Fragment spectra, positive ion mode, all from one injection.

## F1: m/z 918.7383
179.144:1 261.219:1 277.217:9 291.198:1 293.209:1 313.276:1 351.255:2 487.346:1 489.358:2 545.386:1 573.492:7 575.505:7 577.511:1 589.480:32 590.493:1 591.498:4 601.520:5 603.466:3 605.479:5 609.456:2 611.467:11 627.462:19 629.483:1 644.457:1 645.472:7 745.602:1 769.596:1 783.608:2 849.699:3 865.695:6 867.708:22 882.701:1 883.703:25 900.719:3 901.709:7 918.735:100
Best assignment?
Losses from the precursor: NH3 to 901.709, H2O + NH3 to 883.703. Best ion formula, uncertain: C55H100NO9+. tR 468 s.

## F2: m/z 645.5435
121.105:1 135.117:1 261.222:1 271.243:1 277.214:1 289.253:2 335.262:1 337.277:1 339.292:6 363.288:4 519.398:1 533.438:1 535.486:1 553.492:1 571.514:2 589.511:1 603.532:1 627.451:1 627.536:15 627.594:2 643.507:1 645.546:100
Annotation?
Losses from the precursor: H2O to 627.536. Best ion formula, uncertain: C41H73O5+. This scan alone may not settle the call. tR 470 s.

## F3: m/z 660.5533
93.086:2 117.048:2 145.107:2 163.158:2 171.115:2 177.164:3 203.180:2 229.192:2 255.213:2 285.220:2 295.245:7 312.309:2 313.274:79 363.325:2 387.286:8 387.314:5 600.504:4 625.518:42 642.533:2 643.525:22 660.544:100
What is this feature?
Losses from the precursor: NH3 to 643.525, H2O + NH3 to 625.518. No formula scored well. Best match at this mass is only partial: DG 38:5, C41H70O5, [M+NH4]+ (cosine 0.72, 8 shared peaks). tR 470 s.

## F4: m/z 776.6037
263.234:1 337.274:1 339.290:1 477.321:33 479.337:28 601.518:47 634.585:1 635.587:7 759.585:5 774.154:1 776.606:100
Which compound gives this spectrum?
Best ion formula, uncertain: C46H82NO8+. tR 470 s.

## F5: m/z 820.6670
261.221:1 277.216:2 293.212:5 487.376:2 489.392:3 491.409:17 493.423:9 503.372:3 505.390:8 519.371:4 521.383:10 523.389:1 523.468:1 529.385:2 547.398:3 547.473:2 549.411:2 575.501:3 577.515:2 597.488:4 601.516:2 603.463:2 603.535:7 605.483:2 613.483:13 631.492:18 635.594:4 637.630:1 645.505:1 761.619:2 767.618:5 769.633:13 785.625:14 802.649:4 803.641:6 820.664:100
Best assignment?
Losses from the precursor: NH3 to 803.641. Best ion formula, uncertain: C49H90NO8+. tR 470 s.

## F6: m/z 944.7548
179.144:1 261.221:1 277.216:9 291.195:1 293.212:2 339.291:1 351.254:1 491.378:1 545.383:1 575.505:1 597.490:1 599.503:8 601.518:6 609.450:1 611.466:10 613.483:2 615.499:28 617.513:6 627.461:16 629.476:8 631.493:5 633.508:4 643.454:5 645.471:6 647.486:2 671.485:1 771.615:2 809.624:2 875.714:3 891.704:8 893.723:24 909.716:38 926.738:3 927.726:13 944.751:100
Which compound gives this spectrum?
Losses from the precursor: NH3 to 927.726, H2O + NH3 to 909.716. Best ion formula, uncertain: C57H102NO9+. tR 471 s.

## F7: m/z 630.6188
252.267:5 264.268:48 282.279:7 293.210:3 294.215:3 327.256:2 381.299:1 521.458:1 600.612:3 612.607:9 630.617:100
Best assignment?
Losses from the precursor: H2O to 612.607. Best ion formula, uncertain: C42H80NO2+. Likely class: Sphingolipids. This scan alone may not settle the call. tR 475 s.

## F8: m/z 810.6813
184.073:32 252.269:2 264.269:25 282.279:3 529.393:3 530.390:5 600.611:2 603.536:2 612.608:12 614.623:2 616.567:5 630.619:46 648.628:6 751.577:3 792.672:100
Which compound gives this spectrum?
Losses from the precursor: H2O to 792.672, C6H12O6 to 630.619. No formula scored well. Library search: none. tR 476 s.

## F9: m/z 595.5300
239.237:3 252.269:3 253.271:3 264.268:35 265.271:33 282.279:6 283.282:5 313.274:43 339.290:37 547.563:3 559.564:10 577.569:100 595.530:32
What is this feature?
Best ion formula, uncertain: C37H71O5+. Some main peaks are unassigned, so the spectrum may be mixed. tR 477 s.

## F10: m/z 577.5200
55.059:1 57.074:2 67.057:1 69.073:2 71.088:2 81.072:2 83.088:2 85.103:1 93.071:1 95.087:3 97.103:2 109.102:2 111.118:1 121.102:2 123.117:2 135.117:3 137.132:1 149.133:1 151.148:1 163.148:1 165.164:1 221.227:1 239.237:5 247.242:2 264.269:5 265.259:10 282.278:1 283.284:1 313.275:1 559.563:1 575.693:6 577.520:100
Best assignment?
Ion formula C37H69O4+; adduct and structure open. tR 479 s.

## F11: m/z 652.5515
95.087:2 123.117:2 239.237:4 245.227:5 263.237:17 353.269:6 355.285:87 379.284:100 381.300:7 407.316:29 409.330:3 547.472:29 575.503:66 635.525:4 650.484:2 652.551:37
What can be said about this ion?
Best ion formula, uncertain: C39H74NO6+. tR 480 s.

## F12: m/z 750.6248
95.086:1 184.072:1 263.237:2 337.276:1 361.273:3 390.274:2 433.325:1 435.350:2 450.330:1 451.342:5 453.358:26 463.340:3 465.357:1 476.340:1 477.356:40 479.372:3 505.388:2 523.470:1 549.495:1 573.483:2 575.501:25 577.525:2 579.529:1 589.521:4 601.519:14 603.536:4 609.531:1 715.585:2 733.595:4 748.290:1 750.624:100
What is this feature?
Best ion formula, uncertain: C45H84NO7+. tR 480 s.

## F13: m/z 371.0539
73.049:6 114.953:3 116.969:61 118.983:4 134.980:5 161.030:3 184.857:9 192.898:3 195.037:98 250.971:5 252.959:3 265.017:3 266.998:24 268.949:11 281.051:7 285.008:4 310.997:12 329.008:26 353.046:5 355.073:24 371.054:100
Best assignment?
Reads as metal adduct ion. tR 481 s.

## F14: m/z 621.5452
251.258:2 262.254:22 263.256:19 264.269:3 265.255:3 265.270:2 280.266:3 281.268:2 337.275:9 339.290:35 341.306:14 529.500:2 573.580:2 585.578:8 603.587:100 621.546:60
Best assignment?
Best ion formula, uncertain: C39H73O5+. Some main peaks are unassigned, so the spectrum may be mixed. tR 485 s.

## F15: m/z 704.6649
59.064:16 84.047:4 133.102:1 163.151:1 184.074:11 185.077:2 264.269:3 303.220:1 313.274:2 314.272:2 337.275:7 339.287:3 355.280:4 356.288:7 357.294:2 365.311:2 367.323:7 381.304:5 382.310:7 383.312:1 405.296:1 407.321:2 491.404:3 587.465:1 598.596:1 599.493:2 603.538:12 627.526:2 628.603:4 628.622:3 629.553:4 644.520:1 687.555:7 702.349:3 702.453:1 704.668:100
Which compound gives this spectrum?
Fragments with one fitting formula: 133.102 C10H13+. No formula scored well. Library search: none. tR 488 s.

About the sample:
Source given for the study: Homo sapiens/Rattus norvegicus
Study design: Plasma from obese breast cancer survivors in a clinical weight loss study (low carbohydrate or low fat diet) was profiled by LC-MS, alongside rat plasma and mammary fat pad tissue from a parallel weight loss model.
Sample: method: QTOF positive mode
Study: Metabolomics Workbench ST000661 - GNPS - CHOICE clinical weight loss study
